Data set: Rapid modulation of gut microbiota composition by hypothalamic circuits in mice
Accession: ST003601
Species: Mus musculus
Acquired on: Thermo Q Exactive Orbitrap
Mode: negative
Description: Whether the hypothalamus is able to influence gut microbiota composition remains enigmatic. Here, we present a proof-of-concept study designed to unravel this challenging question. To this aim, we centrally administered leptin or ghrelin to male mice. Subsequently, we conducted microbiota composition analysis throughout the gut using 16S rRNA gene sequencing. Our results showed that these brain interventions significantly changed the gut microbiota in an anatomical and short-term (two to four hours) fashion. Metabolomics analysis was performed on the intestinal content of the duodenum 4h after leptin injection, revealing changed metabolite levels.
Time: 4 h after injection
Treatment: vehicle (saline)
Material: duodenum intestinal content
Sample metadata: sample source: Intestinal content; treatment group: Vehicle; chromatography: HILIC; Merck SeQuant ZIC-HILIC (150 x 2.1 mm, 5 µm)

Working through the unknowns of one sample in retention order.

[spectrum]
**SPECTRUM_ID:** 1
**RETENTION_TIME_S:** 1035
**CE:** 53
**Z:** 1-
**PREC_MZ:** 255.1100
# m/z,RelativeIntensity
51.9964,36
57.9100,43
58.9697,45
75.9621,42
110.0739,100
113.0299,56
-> Composition C10H15N4O4-; not identified further. A better scan would help confirm this. Some main peaks are unassigned, so the spectrum may be mixed.

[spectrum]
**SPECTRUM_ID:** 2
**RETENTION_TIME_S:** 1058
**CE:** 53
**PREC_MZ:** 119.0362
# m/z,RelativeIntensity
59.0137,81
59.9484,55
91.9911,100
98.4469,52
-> Ion formula probably C5H3N4-. Some main peaks are unassigned, so the spectrum may be mixed.

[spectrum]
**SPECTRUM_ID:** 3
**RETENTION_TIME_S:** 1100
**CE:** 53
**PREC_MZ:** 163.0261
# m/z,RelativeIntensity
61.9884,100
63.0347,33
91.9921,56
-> Ion formula probably C6H3N4O2-. The spectrum may be mixed.

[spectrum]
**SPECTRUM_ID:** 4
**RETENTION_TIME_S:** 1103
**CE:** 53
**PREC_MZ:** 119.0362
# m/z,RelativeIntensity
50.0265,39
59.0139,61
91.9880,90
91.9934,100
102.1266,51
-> Ion formula probably C5H3N4-. Some main peaks are unassigned, so the spectrum may be mixed.

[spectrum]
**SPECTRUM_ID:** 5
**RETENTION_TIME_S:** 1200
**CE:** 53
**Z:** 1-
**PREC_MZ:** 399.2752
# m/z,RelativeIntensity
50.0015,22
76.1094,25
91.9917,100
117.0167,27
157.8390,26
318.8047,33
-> Ion formula probably C22H39O6-.

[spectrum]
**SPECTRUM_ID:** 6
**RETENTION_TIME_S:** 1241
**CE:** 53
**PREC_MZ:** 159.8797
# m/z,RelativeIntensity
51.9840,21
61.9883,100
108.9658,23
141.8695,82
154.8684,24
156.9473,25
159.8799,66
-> Reads as inorganic or metal-containing ion.

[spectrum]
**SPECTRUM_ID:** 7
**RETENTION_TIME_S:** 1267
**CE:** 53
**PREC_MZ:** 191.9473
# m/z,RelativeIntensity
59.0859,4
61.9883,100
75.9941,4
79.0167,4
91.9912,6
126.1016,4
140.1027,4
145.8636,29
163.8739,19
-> Reads as inorganic or metal-containing ion. The spectrum may be mixed.

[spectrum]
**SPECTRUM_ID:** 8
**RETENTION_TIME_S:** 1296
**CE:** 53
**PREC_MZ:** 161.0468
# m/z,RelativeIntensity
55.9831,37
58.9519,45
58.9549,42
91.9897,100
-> Ion formula probably C7H5N4O-. Another ion of the same compound would help confirm this. The spectrum may be mixed.

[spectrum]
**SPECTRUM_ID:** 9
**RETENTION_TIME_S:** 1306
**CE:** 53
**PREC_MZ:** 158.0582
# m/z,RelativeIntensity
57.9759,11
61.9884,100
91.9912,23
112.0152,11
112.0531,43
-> Ion formula probably C3H13NO4P-. The spectrum may be mixed.

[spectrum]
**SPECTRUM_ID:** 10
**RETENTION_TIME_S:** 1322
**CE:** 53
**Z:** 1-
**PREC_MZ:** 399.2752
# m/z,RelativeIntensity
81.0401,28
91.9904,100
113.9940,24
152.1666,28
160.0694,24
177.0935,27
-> Unassigned.

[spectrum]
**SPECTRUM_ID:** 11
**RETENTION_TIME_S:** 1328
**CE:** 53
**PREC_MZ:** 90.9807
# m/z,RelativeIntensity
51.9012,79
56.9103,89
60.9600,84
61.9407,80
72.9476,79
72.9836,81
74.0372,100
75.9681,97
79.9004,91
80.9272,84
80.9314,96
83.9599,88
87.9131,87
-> Reads as inorganic or metal-containing ion. The spectrum may be mixed.

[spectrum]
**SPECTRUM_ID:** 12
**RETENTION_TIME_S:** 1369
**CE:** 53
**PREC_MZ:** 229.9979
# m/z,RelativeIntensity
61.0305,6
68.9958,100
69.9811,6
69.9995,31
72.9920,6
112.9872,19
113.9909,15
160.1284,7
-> Ion formula probably C4H3F6O4-. The selected precursor is its M+1 isotope peak.

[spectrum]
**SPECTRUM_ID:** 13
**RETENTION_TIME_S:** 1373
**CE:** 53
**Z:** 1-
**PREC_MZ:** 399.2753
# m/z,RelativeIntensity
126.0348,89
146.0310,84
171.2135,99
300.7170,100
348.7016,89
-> Ion formula probably C22H39O6-. Some main peaks are unassigned, so the spectrum may be mixed.

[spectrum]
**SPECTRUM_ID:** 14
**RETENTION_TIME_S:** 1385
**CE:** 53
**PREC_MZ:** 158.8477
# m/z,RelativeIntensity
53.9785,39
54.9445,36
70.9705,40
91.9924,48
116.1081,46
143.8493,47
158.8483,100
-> Reads as inorganic or metal-containing ion.

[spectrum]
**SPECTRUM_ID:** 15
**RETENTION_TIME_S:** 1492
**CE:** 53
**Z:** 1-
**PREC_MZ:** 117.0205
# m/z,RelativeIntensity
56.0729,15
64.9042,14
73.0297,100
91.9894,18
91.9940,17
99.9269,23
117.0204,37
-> Losses from the precursor: CO2 to 73.0297. Fragments with one fitting formula: 73.0297 C3H5O2-.

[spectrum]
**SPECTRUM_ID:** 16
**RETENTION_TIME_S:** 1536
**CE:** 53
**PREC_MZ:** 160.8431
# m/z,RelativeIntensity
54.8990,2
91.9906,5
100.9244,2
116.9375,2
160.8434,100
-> Reads as inorganic or metal-containing ion.

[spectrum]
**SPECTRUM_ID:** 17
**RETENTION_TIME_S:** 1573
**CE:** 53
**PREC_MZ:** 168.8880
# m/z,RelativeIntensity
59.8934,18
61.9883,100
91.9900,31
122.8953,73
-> Reads as inorganic or metal-containing ion. A better scan would help confirm this.

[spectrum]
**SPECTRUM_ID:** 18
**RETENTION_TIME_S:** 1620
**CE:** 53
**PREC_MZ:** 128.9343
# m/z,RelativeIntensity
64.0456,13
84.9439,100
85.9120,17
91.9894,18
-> Reads as inorganic or metal-containing ion.

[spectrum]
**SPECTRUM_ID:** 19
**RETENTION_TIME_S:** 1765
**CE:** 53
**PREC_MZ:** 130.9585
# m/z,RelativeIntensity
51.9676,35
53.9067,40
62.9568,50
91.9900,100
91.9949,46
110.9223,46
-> Reads as inorganic or metal-containing ion. The spectrum may be mixed.

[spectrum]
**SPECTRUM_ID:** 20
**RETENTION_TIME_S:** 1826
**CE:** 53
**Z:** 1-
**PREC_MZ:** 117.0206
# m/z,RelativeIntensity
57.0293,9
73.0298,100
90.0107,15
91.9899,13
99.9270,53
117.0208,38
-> Reads as inorganic or metal-containing ion. A better scan would help confirm this.

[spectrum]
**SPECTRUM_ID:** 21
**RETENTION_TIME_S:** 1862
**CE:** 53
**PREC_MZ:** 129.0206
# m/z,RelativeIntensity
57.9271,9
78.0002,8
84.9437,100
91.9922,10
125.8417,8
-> Reads as inorganic or metal-containing ion. The spectrum may be mixed.

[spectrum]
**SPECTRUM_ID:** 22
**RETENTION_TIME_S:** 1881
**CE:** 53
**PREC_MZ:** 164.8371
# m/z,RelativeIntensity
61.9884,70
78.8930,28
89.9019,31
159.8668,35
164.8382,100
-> Reads as inorganic or metal-containing ion.
